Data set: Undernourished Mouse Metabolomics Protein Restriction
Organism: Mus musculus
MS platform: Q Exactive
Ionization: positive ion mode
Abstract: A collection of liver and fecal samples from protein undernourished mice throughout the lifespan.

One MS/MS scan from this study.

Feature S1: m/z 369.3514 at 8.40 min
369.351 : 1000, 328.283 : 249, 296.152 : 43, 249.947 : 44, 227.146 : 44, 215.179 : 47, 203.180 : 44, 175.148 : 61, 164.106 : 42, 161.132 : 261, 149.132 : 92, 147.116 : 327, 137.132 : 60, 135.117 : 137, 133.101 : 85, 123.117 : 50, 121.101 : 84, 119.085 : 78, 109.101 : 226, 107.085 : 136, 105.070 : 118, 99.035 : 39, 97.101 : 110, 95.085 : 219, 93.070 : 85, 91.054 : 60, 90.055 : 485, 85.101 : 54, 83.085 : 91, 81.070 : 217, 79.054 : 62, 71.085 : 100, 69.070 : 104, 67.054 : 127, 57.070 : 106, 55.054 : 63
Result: The ion is C27H45+. Confidence 0.93.
